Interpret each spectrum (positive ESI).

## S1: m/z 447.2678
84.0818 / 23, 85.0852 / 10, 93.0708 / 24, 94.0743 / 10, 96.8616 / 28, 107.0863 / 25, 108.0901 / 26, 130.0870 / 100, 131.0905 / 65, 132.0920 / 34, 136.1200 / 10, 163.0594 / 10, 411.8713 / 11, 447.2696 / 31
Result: Fragments with one fitting formula: 130.0870 C6H12NO2+, 107.0863 C8H11+, 93.0708 C7H9+, 84.0818 C5H10N+. Commonly read as 84.0818 (lysine or pipecolate immonium), though other structures fit.

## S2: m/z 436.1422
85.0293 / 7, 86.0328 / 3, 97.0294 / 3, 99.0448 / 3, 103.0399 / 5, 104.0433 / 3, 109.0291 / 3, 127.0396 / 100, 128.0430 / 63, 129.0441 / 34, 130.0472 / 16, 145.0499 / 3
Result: Fragments with one fitting formula: 127.0396 C6H7O3+, 103.0399 C4H7O3+, 85.0293 C4H5O2+.

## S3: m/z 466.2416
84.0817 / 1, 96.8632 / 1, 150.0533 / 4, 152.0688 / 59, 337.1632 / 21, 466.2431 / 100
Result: Candidate ion formulas, none certain: C22H37NNaO8+ (score 0.32, explains 82%).

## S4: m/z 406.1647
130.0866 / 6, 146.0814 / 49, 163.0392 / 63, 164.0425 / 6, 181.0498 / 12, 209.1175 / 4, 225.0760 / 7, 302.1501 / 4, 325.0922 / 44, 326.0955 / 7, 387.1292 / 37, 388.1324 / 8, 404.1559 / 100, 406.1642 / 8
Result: Ion formula C16H28N3O7S+; adduct and structure open. This scan alone may not settle the call.

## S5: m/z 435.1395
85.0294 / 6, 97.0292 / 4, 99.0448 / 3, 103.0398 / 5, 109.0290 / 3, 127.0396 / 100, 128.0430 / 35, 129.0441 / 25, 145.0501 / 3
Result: Fragments with one fitting formula: 127.0396 C6H7O3+, 103.0398 C4H7O3+, 85.0294 C4H5O2+.

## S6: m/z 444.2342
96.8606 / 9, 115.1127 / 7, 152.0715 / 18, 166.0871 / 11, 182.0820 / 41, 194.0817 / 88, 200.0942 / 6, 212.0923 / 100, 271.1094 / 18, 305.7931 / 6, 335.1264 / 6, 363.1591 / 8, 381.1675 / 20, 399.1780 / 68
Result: Mass differences fit C2H7N to 399.1780. Fragments with one fitting formula: 152.0715 C8H10NO2+, 115.1127 C7H15O+.

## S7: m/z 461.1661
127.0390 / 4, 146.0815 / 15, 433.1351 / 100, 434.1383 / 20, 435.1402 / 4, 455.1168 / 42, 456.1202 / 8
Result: Mass differences fit C2H4 to 433.1351. Fragments with one fitting formula: 146.0815 C6H12NO3+.

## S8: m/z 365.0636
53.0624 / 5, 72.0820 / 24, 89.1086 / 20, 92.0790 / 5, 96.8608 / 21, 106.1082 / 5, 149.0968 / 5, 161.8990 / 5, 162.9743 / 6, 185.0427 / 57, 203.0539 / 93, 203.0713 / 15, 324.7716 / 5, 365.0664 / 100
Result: Ion formula C15H18KO8+; adduct and structure open. This ion alone may not settle the call.

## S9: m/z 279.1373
130.0866 / 11 "C6H12NO2+", 137.0600 / 8 "C8H9O2+", 138.0552 / 4 "C7H8NO2+", 146.0815 / 100 "C6H12NO3+", 147.0846 / 6, 149.0745 / 2, 150.0552 / 2, 154.0865 / 3, 163.0391 / 6, 279.1376 / 3 "precursor"
Result: Ion formula probably C11H23N2O4S+.

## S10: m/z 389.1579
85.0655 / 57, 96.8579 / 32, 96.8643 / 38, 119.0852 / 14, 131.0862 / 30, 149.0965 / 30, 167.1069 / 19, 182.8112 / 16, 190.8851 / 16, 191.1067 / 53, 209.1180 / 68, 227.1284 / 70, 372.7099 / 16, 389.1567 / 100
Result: Fragments with one fitting formula: 131.0862 C10H11+, 85.0655 C5H9O+. Candidate ion formulas, none certain: C21H25O7+ (score 0.22, explains 63%); C19H26NaO7+ (score 0.11, explains 63%); C16H30KO8+ (score 0.10, explains 63%).

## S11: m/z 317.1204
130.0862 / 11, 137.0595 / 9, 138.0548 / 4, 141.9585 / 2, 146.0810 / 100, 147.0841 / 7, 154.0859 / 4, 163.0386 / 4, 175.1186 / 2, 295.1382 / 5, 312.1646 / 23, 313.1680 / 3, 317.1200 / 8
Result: Ion formula C12H22NaO8+; adduct and structure open. This ion alone may not settle the call. Much of the strong signal is not assigned to this ion.

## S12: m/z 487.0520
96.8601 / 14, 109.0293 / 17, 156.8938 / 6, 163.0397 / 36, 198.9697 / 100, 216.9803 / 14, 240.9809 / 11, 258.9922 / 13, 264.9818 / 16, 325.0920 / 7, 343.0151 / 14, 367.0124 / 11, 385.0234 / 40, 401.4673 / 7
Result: Fragments with one fitting formula: 109.0293 C6H5O2+. Candidate ion formulas, none certain: C19H19O13S+ (score 0.32, explains 81%).

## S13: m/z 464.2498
55.9576 / 3, 96.8605 / 25, 96.8653 / 7, 133.0656 / 23 "C9H9O+", 137.0605 / 30 "C8H9O2+", 165.0920 / 18 "C10H13O2+", 183.1030 / 12 "C10H15O3+", 188.0385 / 3, 257.1393 / 100 "C13H21O5+", 302.0699 / 3, 311.9265 / 4, 411.0580 / 3, 430.4017 / 3, 464.2516 / 49 "precursor"
Result: C21H38NO10+; most likely C21H34O10 as [M+NH4]+. No structure assigned.

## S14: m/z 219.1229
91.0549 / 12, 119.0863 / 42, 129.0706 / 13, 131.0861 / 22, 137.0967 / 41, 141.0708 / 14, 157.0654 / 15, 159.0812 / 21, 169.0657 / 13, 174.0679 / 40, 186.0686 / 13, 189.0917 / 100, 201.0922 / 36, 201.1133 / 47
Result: C10H19O5+; most likely C10H18O5 as [M+H]+. No structure assigned.

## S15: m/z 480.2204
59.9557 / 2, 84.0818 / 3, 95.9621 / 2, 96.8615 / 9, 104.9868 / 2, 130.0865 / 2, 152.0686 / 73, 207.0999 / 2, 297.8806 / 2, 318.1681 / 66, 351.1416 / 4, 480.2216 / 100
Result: Mass differences fit C6H10O5 to 318.1681. Candidate ion formulas, none certain: C22H35NNaO9+ (score 0.41, explains 73%).

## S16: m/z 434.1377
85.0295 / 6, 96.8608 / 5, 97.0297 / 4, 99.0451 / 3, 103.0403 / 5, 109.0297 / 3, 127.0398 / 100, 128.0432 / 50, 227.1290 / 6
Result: C18H25O12+; most likely C18H24O12 as [M+H]+. No structure assigned. Likely class: Saccharolipids. The selected precursor is its M+1 isotope peak.

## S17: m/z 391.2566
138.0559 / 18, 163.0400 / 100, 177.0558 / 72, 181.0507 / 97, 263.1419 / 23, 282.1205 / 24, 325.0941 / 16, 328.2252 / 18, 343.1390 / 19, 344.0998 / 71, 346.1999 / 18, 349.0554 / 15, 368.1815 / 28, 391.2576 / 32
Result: Mass differences fit C2H7N to 346.1999. Fragments with one fitting formula: 138.0559 C7H8NO2+.

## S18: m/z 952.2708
135.0445 / 2, 145.0286 / 3, 163.0392 / 46 "C9H7O3+", 181.0493 / 3, 287.0554 / 100 "C15H11O6+", 303.0503 / 2, 325.0921 / 4, 449.1085 / 45 "C21H21O11+"
Result: C42H50NO24+; most likely C42H46O24 as [M+NH4]+. No structure assigned. Likely class: Flavonoids.
Chance of each structure for C42H46O24 [M+NH4]+: 18% O=C(C=Cc1ccc(O)c(O)c1)OCC1OC(Oc2c(-c3ccc(O)cc3)oc3cc(OC4OC(CO)C(O)C(O)C4O)cc(O)c3c2=O)C(OC2OC(CO)C(O)C(O)C2O)C(O)C1O; 4% O=C(C=Cc1ccc(O)c(O)c1)OCC1OC(OC2C(Oc3c(-c4ccc(OC5OC(CO)C(O)C(O)C5O)cc4)oc4cc(O)cc(O)c4c3=O)OC(CO)C(O)C2O)C(O)C(O)C1O (in silico); 78% something else

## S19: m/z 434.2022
85.0292 / 8 "C4H5O2+", 103.0549 / 9 "C8H7+", 131.0496 / 100 "C9H7O+", 137.0601 / 12 "C8H9O2+", 148.0519 / 8, 151.0756 / 9 "C9H11O2+", 163.0393 / 35 "C9H7O3+", 163.0757 / 71 "C10H11O2+", 166.0629 / 19 "C9H10O3+•", 181.0862 / 36 "C10H13O3+", 237.1126 / 27 "C13H17O4+", 255.1232 / 91 "C13H19O5+", 325.0919 / 8, 399.1667 / 9 "C19H27O9+ (loss of H2O + NH3)"
Result: Tentatively COc1cc(C=CCO)ccc1OC(CO)COC1OC(CO)C(O)C(O)C1O or a related isomer (C19H28O10, [M+NH4]+).
Chance of each structure for C19H28O10 [M+NH4]+: 28% COc1cc(C=CCO)ccc1OC(CO)COC1OC(CO)C(O)C(O)C1O; 13% COc1cc(C=CCOC(CO)COC2OC(CO)C(O)C(O)C2O)ccc1O; 59% something else

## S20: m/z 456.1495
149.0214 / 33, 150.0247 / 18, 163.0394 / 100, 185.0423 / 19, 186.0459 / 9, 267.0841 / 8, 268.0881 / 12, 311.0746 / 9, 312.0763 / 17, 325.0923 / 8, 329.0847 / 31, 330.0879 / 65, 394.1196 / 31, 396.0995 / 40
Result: Ion formula probably C18H27NNaO11+. This ion alone may not settle the call.

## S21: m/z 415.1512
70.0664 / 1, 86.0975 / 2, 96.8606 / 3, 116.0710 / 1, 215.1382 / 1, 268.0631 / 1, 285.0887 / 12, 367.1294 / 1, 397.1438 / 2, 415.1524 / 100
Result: Mass differences fit H2O to 397.1438. Fragments with one fitting formula: 116.0710 C5H10NO2+, 86.0975 C5H12N+.

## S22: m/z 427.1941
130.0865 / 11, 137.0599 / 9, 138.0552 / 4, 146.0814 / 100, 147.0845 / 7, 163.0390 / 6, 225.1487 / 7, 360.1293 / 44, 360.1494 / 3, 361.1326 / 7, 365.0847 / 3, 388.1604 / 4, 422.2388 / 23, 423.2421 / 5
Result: Ion formula C19H32NaO9+; adduct and structure open. This ion alone may not settle the call. Much of the strong signal is not assigned to this ion.

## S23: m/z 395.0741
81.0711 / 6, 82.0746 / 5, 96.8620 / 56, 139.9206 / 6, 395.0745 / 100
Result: Likely inorganic or metal-containing ion.

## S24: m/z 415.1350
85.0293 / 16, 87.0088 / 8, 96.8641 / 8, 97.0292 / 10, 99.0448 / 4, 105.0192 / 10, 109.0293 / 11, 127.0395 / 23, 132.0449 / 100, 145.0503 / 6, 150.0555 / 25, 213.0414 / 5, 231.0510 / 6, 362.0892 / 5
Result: Candidate ion formulas, none certain: C17H23N2O10+ (score 0.80, explains 83%). If right, neutral C17H22N2O10, [M+H]+. Under C17H23N2O10+: assigned ions: 362.0892 C17H16NO8+, 231.0510 C9H11O7+, 213.0414 C9H9O6+, 150.0555 C8H8NO2+, 145.0503 C6H9O4+, 132.0449 C8H6NO+, 127.0395 C6H7O3+, 109.0293 C6H5O2+, 105.0192 C3H5O4+, 99.0448 C5H7O2+, 97.0292 C5H5O2+, 87.0088 C3H3O3+, 85.0293 C4H5O2+.

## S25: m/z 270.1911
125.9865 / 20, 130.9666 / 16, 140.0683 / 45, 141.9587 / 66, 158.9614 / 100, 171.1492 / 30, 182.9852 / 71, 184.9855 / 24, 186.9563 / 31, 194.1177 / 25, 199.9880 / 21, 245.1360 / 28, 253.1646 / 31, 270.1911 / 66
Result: Mass differences fit NH3 to 253.1646.

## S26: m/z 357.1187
56.8946 / 9, 73.0222 / 14, 82.9715 / 8, 96.8605 / 36, 145.0295 / 22 "C9H5O2+", 163.0402 / 11 "C9H7O3+", 177.0553 / 100 "C10H9O3+", 195.0663 / 56 "C10H11O4+", 261.1148 / 10, 311.7744 / 10
Result: Ion formula probably C16H21O9+. This ion alone may not settle the call.

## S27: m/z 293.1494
82.0661 / 13 "C5H8N+", 100.0766 / 100 "C5H10NO+", 293.1506 / 47 "precursor"
Result: Ion formula probably C15H21N2O4+.

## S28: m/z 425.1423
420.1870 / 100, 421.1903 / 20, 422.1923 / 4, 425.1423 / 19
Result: Ion formula probably C18H26NaO10+. This scan alone may not settle the call. Much of the strong signal is not assigned to this ion.

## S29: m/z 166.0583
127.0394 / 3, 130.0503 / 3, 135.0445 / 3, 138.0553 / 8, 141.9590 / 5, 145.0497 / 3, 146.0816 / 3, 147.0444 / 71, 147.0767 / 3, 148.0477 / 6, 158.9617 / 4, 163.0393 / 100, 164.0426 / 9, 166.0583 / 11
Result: Ion formula C9H9O3+; adduct and structure open. The selected precursor is its M+1 isotope peak.
